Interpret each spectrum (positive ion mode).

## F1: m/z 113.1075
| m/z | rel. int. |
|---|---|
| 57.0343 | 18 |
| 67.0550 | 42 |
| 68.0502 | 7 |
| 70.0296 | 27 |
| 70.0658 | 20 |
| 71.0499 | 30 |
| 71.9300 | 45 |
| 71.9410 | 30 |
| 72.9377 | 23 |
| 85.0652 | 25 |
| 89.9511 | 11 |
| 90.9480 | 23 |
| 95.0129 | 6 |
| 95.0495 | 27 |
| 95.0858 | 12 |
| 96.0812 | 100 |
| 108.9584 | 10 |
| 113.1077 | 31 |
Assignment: Tentative composition C6H13N2+. It comes off at 117 s.

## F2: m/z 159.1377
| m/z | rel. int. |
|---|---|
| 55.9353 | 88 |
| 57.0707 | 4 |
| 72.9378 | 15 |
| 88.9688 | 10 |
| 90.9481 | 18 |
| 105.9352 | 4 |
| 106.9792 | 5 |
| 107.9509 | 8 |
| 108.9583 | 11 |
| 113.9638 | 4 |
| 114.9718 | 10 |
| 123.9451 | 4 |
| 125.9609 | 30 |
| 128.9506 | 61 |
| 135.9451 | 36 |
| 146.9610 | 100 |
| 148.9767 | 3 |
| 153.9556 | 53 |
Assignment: Likely inorganic or metal-containing ion. (p = 0.80). It comes off at 129 s.

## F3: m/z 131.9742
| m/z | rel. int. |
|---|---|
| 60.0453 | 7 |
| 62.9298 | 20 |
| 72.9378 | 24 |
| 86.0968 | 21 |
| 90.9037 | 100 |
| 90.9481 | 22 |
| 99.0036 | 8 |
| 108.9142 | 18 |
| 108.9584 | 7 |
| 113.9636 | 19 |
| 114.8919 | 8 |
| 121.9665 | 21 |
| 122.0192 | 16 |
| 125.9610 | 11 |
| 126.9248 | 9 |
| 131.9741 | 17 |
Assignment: Precursor loses H2O to 113.9636. It comes off at 141 s.

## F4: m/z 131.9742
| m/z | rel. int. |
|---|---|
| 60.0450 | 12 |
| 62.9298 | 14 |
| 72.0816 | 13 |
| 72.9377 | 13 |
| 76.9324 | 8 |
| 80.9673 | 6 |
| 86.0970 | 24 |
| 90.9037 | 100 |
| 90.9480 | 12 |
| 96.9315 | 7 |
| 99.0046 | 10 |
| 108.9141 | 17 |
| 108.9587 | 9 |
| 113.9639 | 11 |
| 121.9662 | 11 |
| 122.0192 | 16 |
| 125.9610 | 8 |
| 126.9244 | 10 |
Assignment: Likely inorganic or metal-containing ion. (p = 0.65). It comes off at 207 s.

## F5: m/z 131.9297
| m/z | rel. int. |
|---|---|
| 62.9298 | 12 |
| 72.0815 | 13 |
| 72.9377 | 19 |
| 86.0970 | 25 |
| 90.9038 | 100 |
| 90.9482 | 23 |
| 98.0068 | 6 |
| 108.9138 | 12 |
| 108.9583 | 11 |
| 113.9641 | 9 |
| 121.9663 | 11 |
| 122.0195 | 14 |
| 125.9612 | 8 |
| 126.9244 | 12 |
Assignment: Likely inorganic or metal-containing ion. (p = 0.80). It comes off at 276 s.

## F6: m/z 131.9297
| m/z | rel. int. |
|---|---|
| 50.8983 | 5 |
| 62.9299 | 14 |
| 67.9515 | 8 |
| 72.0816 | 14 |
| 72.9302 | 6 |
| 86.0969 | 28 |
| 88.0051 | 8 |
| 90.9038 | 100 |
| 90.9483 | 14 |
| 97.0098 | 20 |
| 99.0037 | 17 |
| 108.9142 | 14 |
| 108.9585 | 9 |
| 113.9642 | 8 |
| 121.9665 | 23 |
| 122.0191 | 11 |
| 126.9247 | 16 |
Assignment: Probably not a sample metabolite as such: iron adduct ion, FeC2H3NCl+. (p = 0.97). It comes off at 477 s.

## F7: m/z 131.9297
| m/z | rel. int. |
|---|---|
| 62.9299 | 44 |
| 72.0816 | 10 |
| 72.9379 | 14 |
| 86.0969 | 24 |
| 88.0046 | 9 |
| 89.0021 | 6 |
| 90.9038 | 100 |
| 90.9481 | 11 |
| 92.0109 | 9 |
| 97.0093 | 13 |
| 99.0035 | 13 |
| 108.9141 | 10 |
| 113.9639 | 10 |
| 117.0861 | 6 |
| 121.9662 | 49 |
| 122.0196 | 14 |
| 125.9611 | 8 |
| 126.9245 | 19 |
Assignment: Probably not a sample metabolite as such: iron adduct ion, FeC2H3NCl+. (p = 0.97). It comes off at 538 s.

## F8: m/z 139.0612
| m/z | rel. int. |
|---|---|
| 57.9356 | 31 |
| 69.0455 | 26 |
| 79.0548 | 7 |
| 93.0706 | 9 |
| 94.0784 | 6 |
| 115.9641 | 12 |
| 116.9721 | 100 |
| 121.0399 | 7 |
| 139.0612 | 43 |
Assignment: Not annotated. It comes off at 756 s.

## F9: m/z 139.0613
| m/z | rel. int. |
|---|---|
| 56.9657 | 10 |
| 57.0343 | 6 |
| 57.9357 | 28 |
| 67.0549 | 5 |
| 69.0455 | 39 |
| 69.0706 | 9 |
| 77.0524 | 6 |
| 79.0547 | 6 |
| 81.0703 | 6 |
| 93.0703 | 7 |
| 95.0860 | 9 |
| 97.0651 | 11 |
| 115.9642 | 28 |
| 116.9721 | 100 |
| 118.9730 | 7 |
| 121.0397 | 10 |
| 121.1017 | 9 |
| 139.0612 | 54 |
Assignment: Not annotated. It comes off at 782 s.

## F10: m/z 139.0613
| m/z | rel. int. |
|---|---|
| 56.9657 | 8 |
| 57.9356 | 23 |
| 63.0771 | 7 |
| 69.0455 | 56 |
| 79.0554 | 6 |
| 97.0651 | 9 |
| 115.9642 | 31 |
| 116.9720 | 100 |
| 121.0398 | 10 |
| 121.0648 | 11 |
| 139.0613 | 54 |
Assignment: Not annotated. It comes off at 840 s.

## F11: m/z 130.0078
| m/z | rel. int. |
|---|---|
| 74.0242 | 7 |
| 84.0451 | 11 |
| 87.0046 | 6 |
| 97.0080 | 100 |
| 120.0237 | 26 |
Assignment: No annotation. It comes off at 863 s.

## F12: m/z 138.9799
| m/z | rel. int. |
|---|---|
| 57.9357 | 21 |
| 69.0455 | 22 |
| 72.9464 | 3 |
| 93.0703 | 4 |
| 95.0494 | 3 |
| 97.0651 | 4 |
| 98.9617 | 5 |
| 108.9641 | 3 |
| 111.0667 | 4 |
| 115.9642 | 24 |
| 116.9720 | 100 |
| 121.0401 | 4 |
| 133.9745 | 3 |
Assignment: Likely inorganic or metal-containing ion. (p = 0.80). It comes off at 876 s.

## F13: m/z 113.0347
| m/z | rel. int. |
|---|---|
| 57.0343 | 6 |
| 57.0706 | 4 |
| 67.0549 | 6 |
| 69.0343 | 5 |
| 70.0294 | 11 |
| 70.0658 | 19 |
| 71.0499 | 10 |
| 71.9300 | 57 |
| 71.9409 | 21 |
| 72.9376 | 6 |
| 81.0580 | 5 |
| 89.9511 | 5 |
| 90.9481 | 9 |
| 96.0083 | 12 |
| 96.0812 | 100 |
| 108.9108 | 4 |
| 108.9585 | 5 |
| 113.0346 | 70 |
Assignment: Tentative composition C4H5N2O2+. Much of the strong signal is not assigned to this ion. It comes off at 888 s.

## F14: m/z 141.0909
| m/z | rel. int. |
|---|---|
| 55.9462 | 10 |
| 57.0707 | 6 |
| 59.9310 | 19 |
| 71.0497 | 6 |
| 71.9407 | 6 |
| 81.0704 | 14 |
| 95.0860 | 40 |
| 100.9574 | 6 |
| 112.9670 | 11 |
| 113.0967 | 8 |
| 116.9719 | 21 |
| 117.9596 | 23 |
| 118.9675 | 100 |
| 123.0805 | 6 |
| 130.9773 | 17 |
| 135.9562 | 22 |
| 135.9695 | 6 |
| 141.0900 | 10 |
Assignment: Ion C8H13O2+, likely [M+H]+ of C8H12O2; structure open. Much of the strong signal is not assigned to this ion. It comes off at 1013 s.

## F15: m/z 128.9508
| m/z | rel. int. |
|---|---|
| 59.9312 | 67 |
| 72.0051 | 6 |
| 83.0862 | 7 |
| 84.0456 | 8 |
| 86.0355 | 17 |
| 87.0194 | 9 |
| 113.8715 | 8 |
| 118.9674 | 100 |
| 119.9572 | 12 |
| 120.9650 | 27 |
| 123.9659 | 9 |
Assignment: Likely inorganic or metal-containing ion. (p = 0.80). It comes off at 1026 s.

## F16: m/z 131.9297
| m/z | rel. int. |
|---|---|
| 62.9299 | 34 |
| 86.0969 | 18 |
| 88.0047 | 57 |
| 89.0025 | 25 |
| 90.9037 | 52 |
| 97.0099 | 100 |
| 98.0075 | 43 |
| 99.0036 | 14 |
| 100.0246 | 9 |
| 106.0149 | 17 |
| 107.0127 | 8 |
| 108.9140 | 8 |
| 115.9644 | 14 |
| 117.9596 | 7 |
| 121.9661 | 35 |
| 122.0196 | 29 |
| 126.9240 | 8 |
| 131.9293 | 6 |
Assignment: Probably not a sample metabolite as such: iron adduct ion, FeC2H3NCl+. (p = 0.97). It comes off at 1027 s.

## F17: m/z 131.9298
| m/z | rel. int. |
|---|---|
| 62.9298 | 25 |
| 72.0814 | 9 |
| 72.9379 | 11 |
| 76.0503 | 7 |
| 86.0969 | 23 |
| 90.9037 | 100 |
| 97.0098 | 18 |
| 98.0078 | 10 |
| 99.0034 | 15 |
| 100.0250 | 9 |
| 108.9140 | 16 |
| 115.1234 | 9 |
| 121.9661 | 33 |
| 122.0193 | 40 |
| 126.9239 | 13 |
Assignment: Probably not a sample metabolite as such: iron adduct ion, FeC2H3NCl+. (p = 0.97). It comes off at 1117 s.

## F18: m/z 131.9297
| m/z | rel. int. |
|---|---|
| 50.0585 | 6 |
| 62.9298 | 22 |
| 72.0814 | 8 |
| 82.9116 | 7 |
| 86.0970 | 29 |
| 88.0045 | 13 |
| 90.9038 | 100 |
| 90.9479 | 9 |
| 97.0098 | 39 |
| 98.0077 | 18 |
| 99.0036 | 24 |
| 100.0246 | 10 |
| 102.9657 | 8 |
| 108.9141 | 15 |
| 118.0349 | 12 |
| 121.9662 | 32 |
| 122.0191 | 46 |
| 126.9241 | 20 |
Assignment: Probably not a sample metabolite as such: iron adduct ion, FeC2H3NCl+. (p = 0.97). It comes off at 1152 s.

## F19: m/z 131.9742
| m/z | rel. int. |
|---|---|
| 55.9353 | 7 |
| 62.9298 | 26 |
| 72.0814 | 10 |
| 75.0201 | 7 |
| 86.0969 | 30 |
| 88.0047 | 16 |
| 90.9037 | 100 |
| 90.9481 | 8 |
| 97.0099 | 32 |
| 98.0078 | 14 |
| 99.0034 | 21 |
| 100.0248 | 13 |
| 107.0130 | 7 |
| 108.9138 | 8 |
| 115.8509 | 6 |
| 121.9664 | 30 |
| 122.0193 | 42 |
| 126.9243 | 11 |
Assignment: Unknown. It comes off at 1181 s.

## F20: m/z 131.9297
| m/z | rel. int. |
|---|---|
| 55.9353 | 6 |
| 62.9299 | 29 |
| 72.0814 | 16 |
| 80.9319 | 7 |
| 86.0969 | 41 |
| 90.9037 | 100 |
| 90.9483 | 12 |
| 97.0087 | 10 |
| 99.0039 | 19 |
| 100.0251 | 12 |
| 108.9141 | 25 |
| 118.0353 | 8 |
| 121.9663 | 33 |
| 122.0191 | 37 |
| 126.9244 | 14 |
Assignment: Probably not a sample metabolite as such: iron adduct ion, FeC2H3NCl+. (p = 0.97). It comes off at 1196 s.

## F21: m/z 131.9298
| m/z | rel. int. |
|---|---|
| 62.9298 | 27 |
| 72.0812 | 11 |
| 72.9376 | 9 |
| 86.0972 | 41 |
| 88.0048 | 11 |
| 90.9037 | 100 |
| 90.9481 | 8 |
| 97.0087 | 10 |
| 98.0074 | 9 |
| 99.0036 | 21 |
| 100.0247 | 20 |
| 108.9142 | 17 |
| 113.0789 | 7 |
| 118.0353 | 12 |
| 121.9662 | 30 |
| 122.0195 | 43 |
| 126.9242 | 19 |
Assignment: Probably not a sample metabolite as such: iron adduct ion, FeC2H3NCl+. (p = 0.97). It comes off at 1261 s.

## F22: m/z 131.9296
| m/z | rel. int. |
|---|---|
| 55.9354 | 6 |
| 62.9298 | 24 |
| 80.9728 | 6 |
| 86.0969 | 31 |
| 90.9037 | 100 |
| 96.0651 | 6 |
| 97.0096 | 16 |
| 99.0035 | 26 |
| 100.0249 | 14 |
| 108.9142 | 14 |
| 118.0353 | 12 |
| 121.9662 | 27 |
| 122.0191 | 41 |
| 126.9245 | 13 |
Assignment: Probably not a sample metabolite as such: iron adduct ion, FeC2H3NCl+. (p = 0.97). It comes off at 1320 s.

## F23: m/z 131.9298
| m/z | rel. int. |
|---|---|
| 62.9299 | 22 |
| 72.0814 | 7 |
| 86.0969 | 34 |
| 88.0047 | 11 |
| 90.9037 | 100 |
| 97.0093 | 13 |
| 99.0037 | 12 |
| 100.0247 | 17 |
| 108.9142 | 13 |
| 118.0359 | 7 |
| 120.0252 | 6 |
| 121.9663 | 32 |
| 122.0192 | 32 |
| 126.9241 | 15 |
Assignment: Probably not a sample metabolite as such: iron adduct ion, FeC2H3NCl+. (p = 0.97). It comes off at 1386 s.

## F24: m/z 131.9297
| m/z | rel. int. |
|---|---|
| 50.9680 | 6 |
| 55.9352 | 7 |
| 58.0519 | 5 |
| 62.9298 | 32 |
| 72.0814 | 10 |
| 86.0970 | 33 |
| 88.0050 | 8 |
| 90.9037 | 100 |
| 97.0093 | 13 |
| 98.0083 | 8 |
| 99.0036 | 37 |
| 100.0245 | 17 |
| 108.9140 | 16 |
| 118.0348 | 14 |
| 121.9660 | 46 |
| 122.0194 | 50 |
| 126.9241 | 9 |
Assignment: Probably not a sample metabolite as such: iron adduct ion, FeC2H3NCl+. (p = 0.97). It comes off at 1462 s.

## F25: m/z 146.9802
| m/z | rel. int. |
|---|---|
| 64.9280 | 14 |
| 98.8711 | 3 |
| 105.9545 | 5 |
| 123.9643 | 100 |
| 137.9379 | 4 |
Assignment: Likely inorganic or metal-containing ion. (p = 0.65). It comes off at 1544 s.

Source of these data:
Mass spectrometer: Q Exactive
Method: iterative inclusion list acquisition
Run type: blank
Dataset: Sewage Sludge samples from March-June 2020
